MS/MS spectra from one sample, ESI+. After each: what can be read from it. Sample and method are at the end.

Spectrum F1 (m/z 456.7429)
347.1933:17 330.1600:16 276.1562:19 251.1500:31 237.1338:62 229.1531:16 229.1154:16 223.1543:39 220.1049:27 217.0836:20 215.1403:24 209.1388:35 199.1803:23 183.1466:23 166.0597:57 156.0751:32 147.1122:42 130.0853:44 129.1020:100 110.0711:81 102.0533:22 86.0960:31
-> Fragments with one fitting formula: 147.1122 C6H15N2O2+, 86.0960 C5H12N+. No confident formula. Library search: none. Observed at 3.8 min.

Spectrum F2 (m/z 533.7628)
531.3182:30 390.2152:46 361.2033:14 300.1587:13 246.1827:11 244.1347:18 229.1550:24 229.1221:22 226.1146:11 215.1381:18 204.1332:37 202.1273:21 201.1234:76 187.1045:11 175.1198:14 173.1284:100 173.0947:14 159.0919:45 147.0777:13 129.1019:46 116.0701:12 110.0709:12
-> Fragments with one fitting formula: 116.0701 C5H10NO2+. No confident formula. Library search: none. Observed at 3.7 min.

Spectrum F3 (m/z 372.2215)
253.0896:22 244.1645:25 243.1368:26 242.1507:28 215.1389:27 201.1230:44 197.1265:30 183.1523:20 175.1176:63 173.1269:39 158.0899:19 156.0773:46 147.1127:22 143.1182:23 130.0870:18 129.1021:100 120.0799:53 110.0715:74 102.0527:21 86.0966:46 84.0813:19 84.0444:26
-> Tentative composition C16H30N5O5+. The call may need more than this one scan. Observed at 3.8 min.
Chance of each structure for C16H29N5O5 [M+H]+: Gln-Pro-Lys, NCCCCC(NC(=O)C1CCCN1C(=O)C(N)CCC(N)=O)C(=O)O, p=18%; not listed, p=82%
Fragment ions: 84.0444 = C4H6NO+; 84.0813 = C5H10N+; 86.0966 = C5H12N+; 110.0715 = C5H8N3+; 120.0799 = C8H10N+; 129.1021 = C6H13N2O+; 130.0870 = C6H12NO2+; 143.1182 = C7H15N2O+; 147.1127 = C6H15N2O2+; 156.0773 = C6H10N3O2+; 175.1176 = C6H15N4O2+ loss of C10H15NO3; 201.1230 = C9H17N2O3+ loss of C7H13N3O2; 215.1389 = C10H19N2O3+ loss of C6H11N3O2; 243.1368 = C14H17N3O+•; 244.1645 = C11H22N3O3+ loss of C5H8N2O2

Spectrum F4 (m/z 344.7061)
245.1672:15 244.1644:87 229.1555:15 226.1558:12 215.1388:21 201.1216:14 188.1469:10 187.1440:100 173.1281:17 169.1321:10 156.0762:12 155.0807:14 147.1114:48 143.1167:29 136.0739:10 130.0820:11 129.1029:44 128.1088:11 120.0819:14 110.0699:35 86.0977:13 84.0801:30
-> Fragments with one fitting formula: 129.1029 C6H13N2O+, 84.0801 C5H10N+. No confident formula. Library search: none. Observed at 3.8 min.

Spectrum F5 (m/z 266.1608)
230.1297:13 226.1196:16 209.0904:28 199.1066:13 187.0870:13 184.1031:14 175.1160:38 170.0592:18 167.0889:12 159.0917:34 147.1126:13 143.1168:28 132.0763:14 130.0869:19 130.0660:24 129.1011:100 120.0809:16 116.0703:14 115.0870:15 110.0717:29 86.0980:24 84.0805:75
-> Precursor loses C6H12O6 to 86.0980. Fragments with one fitting formula: 130.0869 C6H12NO2+, 120.0809 C8H10N+, 116.0703 C5H10NO2+, 115.0870 C5H11N2O+, 84.0805 C5H10N+. No confident formula. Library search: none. Observed at 3.6 min.

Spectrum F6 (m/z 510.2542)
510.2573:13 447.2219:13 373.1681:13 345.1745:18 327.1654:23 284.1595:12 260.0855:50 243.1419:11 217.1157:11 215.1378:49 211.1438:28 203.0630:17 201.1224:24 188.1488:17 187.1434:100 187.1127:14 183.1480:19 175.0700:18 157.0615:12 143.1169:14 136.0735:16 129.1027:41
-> Fragments with one fitting formula: 129.1027 C6H13N2O+. No confident formula. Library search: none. Observed at 3.8 min.

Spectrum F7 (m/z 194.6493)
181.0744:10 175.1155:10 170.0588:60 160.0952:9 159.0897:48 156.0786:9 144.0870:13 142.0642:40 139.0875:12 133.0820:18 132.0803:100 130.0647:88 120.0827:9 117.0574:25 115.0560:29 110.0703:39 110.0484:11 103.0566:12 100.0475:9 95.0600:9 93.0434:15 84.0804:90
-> No confident formula. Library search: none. Observed at 3.7 min.

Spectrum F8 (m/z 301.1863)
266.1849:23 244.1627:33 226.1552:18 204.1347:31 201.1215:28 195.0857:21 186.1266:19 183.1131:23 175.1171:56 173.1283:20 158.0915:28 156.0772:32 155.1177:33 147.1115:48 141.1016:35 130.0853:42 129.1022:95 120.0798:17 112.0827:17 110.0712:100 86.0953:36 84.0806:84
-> Precursor loses C2H5NO2 to 226.1552. Fragments with one fitting formula: 147.1115 C6H15N2O2+, 86.0953 C5H12N+, 84.0806 C5H10N+. Formula candidates: C13H25N4O4+, score 0.23. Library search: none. Observed at 3.7 min.

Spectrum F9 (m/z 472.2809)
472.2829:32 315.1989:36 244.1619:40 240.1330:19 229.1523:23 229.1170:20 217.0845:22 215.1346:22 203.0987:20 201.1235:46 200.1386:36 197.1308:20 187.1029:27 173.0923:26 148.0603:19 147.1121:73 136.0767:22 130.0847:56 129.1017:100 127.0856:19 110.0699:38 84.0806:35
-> Fragments with one fitting formula: 147.1121 C6H15N2O2+, 84.0806 C5H10N+. No confident formula. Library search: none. Observed at 3.7 min.

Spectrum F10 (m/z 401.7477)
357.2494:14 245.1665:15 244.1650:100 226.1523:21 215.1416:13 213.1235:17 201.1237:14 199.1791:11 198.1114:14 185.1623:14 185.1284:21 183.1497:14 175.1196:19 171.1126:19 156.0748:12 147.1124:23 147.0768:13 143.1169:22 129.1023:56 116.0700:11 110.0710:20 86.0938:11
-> Fragments with one fitting formula: 116.0700 C5H10NO2+. No confident formula. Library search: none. Observed at 3.9 min.

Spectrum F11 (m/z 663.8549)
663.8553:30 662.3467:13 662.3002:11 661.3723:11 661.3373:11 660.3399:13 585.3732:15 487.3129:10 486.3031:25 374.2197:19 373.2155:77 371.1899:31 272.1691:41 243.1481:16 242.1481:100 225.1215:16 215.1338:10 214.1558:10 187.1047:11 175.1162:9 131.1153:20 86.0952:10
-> Fragments with one fitting formula: 86.0952 C5H12N+. No confident formula. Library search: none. Observed at 3.7 min.

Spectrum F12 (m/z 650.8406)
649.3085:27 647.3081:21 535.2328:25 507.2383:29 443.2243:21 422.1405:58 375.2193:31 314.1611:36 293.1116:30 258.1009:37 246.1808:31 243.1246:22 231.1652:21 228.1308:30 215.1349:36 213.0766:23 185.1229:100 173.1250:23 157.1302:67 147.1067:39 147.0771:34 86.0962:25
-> Fragments with one fitting formula: 86.0962 C5H12N+. No confident formula. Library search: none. Observed at 3.8 min.

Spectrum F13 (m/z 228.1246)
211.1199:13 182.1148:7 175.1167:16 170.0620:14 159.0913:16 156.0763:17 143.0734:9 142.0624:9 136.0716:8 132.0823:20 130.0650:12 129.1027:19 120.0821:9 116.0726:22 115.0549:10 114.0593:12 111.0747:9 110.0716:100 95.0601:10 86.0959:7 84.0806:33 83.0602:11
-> Fragments with one fitting formula: 95.0601 C5H7N2+, 86.0959 C5H12N+, 84.0806 C5H10N+, 83.0602 C4H7N2+. No confident formula. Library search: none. Observed at 3.8 min.

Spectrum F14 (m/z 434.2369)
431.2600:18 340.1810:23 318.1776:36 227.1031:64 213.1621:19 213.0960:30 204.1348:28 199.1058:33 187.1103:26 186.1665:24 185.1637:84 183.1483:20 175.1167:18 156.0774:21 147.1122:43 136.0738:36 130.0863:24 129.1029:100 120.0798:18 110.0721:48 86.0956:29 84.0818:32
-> Fragments with one fitting formula: 147.1122 C6H15N2O2+, 129.1029 C6H13N2O+, 86.0956 C5H12N+, 84.0818 C5H10N+. No confident formula. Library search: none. Observed at 3.8 min.

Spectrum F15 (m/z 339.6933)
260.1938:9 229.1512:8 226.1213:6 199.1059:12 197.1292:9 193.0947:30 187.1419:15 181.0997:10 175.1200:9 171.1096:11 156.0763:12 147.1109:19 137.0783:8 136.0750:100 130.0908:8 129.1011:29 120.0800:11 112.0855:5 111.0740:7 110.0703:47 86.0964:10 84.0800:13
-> Fragments with one fitting formula: 120.0800 C8H10N+, 86.0964 C5H12N+, 84.0800 C5H10N+. No confident formula. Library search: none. Observed at 3.8 min.

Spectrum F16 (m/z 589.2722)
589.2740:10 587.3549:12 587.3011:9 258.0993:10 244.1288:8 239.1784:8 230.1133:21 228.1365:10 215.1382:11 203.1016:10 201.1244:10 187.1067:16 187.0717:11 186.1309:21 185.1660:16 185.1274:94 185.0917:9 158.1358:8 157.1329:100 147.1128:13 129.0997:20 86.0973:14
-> Fragments with one fitting formula: 86.0973 C5H12N+. No confident formula. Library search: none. Observed at 3.8 min.

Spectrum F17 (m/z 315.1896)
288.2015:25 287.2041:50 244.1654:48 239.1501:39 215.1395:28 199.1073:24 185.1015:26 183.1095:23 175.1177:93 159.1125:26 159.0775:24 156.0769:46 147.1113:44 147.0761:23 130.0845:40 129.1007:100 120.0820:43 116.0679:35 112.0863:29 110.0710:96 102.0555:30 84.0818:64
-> Fragments with one fitting formula: 147.1113 C6H15N2O2+, 102.0555 C4H8NO2+, 84.0818 C5H10N+. No confident formula. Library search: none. Observed at 3.7 min.

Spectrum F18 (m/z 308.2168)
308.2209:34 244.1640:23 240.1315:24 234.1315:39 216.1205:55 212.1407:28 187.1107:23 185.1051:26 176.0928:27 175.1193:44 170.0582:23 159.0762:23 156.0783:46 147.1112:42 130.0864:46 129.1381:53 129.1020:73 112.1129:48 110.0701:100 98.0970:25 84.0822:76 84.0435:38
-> Fragments with one fitting formula: 129.1381 C7H17N2+, 112.1129 C7H14N+, 98.0970 C6H12N+. No confident formula. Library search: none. Observed at 3.7 min.

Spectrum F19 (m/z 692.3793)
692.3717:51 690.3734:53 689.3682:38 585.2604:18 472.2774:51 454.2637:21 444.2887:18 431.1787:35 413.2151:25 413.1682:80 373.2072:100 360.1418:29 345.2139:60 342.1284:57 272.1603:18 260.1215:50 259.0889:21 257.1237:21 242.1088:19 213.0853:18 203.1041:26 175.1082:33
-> No confident formula. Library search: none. Observed at 3.7 min.

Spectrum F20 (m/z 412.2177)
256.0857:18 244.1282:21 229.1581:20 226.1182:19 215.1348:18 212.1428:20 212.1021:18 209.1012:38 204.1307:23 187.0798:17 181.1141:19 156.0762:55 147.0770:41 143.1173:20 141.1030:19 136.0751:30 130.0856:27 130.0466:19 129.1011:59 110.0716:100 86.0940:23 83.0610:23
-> Fragments with one fitting formula: 141.1030 C7H13N2O+, 83.0610 C4H7N2+. No confident formula. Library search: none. Observed at 3.6 min.

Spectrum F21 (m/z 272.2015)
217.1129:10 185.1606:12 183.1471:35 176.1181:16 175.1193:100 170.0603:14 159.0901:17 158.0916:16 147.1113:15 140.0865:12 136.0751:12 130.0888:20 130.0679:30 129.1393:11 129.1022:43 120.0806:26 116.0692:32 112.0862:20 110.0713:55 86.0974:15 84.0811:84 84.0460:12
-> Fragments with one fitting formula: 120.0806 C8H10N+, 86.0974 C5H12N+, 84.0811 C5H10N+. No confident formula. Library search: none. Observed at 3.9 min.

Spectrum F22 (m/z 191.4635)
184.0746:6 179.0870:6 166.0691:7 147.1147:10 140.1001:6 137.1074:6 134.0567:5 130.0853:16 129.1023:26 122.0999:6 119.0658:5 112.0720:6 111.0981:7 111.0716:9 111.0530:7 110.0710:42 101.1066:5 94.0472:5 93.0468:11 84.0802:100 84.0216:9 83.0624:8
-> No confident formula. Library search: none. Observed at 3.6 min.

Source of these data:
Sample origin: Mus musculus
MS platform: maXis
Preparation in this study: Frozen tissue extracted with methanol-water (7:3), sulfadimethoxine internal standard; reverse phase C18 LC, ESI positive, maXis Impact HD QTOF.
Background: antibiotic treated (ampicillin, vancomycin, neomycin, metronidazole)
Treatment: gavage of Taurocholic acid
Method: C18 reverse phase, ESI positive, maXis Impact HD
Extract: methanol-water (7:3)
Material: jejunum
Health: healthy
Title: Antibiotic Mice All Tissue
